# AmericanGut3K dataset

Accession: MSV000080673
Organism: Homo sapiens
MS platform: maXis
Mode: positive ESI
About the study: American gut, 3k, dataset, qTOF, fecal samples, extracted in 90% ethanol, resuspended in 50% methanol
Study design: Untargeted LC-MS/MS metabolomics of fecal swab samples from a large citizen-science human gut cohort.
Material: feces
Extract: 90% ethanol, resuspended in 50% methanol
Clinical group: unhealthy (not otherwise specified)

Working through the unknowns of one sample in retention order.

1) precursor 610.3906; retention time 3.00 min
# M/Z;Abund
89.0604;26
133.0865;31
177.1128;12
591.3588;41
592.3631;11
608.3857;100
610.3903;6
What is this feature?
By mass alone: 133.0865 C6H13O3+, 89.0604 C4H9O2+. Possible markers: 133.0865 (polyethylene glycol unit), 89.0604 (polyethylene glycol unit). No confident formula. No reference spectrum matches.

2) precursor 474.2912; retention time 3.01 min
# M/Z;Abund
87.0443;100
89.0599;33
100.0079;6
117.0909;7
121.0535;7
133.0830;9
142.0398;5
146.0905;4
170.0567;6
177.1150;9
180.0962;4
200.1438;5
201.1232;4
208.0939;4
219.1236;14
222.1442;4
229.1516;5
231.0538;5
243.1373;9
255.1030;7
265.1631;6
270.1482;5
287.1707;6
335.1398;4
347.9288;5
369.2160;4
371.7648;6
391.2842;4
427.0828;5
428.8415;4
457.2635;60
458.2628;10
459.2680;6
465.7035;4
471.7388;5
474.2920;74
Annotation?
Ion formula probably C20H44NO11+. This ion alone may not settle the call.
Peaks:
- m/z 87.0443 C4H7O2+
- m/z 89.0599 C4H9O2+
- m/z 117.0909 C6H13O2+
- m/z 200.1438 C14H18N+
- m/z 219.1236 C10H19O5+
- m/z 255.1030 C16H15O3+
- m/z 474.2920 C20H44NO11+ (precursor)

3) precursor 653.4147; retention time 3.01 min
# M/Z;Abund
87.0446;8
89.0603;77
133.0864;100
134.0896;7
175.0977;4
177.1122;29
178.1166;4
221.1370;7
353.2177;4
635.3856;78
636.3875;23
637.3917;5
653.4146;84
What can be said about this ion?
By mass alone: 133.0864 C6H13O3+, 89.0603 C4H9O2+, 87.0446 C4H7O2+. Possible markers: 133.0864 (polyethylene glycol unit), 89.0603 (polyethylene glycol unit). No confident formula. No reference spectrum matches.

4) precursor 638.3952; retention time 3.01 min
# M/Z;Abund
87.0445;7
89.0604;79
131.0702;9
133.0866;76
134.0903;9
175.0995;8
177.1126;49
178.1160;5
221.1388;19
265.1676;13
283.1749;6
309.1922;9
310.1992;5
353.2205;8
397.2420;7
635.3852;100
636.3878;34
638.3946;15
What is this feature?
C27H60NO15+; most likely C27H56O15 as [M+NH4]+. No structure assigned.
Peaks:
- m/z 87.0445 C4H7O2+
- m/z 89.0604 C4H9O2+
- m/z 131.0702 C6H11O3+
- m/z 133.0866 C6H13O3+
- m/z 177.1126 C8H17O4+
- m/z 221.1388 C10H21O5+
- m/z 265.1676 C15H23NO3+•
- m/z 309.1922 C14H29O7+
Chance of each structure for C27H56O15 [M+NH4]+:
- OCCOCCOCCOCCOCCOCCOCCOCCOCCOCCOCCOCCOCCOCO (in silico) (0.06)
- OCCOCCOCCOCCOCCOCCOCCOCCOCCOCCOCCOCCOCC(O)CO (in silico) (0.05)
- other (0.89)

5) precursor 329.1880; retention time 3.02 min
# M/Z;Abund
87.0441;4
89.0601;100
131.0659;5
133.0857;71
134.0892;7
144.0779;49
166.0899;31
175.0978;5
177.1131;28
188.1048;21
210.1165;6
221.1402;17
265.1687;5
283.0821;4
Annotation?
By mass alone: 89.0601 C4H9O2+. Possible markers: 89.0601 (polyethylene glycol unit). Tentative formulas, best first: C17H30O4P+ (score 0.17, explains 54%). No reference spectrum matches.

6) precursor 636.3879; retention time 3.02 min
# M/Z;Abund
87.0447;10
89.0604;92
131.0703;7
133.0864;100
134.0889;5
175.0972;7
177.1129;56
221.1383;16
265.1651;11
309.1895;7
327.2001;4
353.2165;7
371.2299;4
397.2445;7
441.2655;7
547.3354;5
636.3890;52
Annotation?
By mass alone: 133.0864 C6H13O3+, 131.0703 C6H11O3+, 89.0604 C4H9O2+, 87.0447 C4H7O2+. Possible markers: 133.0864 (polyethylene glycol unit), 89.0604 (polyethylene glycol unit). No confident formula. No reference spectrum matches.

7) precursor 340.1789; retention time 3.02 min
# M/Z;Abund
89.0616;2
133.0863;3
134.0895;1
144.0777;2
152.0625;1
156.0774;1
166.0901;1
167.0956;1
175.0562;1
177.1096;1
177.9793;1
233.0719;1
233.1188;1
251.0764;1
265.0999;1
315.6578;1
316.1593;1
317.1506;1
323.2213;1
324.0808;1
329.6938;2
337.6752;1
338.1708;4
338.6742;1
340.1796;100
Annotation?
By mass alone: 156.0774 C6H10N3O2+, 133.0863 C6H13O3+. Possible markers: 133.0863 (polyethylene glycol unit). No confident formula. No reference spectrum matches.

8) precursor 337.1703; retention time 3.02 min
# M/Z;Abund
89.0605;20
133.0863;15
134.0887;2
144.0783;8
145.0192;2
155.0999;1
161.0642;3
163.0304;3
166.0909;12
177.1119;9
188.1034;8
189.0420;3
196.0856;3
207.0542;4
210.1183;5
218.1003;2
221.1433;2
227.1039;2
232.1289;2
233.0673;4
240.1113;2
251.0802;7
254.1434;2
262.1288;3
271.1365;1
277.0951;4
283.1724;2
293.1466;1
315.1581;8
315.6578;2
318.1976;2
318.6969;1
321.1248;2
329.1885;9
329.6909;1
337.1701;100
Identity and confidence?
By mass alone: 133.0863 C6H13O3+, 89.0605 C4H9O2+. Possible markers: 133.0863 (polyethylene glycol unit), 89.0605 (polyethylene glycol unit). No confident formula. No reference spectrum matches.

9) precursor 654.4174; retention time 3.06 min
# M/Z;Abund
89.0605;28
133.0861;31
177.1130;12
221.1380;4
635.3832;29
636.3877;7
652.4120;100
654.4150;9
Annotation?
Tentatively HO-PEG14-OH, OCCOCCOCCOCCOCCOCCOCCOCCOCCOCCOCCOCCOCCOCCO (C28H58O15, [M+NH4]+). What was isolated is the M+2 isotope of that ion.

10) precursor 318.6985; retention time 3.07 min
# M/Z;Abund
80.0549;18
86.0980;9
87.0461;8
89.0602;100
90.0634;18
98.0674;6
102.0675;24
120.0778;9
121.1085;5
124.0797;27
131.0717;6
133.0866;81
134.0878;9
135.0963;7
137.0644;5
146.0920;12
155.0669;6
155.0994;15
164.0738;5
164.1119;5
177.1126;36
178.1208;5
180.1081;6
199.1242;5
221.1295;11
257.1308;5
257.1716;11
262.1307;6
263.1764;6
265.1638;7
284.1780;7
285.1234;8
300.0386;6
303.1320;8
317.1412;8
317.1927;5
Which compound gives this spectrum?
By mass alone: 89.0602 C4H9O2+. Possible markers: 89.0602 (polyethylene glycol unit). No confident formula. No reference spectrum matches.

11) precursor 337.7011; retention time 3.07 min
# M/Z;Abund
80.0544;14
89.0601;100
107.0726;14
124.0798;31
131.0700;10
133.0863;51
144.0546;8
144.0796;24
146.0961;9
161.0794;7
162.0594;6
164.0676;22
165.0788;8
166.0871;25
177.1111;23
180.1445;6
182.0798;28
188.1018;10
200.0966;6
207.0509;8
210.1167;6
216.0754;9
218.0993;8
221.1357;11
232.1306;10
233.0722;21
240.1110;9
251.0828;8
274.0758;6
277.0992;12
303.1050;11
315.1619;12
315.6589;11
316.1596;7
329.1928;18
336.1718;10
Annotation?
By mass alone: 133.0863 C6H13O3+, 89.0601 C4H9O2+. Possible markers: 133.0863 (polyethylene glycol unit), 89.0601 (polyethylene glycol unit). No confident formula. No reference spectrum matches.

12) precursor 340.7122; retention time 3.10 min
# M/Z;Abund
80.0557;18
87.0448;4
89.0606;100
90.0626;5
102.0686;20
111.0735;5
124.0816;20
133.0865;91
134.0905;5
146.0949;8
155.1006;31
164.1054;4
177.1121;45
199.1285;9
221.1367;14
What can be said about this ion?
By mass alone: 133.0865 C6H13O3+, 89.0606 C4H9O2+. Possible markers: 133.0865 (polyethylene glycol unit), 89.0606 (polyethylene glycol unit). No confident formula. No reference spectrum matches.

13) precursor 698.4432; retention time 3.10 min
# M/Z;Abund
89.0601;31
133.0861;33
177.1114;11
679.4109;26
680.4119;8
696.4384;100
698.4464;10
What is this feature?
Likely HO-PEG15-OH, OCCOCCOCCOCCOCCOCCOCCOCCOCCOCCOCCOCCOCCOCCOCCO (C30H62O16, [M+NH4]+). What was isolated is the M+2 isotope of that ion.

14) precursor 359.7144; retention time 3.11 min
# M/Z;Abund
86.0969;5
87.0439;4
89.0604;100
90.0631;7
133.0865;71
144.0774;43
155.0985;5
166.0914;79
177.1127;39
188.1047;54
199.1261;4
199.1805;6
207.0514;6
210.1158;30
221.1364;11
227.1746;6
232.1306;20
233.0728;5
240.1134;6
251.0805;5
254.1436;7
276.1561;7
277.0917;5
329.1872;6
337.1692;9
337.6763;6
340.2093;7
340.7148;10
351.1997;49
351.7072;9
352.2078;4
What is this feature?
By mass alone: 144.0774 C5H10N3O2+, 133.0865 C6H13O3+, 89.0604 C4H9O2+. Possible markers: 133.0865 (polyethylene glycol unit), 89.0604 (polyethylene glycol unit). No confident formula. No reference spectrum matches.

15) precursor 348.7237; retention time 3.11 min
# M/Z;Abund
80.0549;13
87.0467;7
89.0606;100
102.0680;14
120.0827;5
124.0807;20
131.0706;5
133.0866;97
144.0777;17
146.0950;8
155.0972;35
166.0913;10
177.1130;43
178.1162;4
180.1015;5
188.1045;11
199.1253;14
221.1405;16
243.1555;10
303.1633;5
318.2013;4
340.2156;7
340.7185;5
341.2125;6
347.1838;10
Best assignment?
By mass alone: 133.0866 C6H13O3+, 131.0706 C6H11O3+. Possible markers: 133.0866 (polyethylene glycol unit). No confident formula. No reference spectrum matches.

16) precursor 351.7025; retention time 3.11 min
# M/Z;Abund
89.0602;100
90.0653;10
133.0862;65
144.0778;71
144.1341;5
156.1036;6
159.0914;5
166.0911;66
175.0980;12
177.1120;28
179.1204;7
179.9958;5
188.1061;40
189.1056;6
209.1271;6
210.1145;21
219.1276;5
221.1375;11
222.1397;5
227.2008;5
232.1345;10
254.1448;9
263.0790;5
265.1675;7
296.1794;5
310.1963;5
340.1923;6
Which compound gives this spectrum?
By mass alone: 133.0862 C6H13O3+, 89.0602 C4H9O2+. Possible markers: 133.0862 (polyethylene glycol unit), 89.0602 (polyethylene glycol unit). No confident formula. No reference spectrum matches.
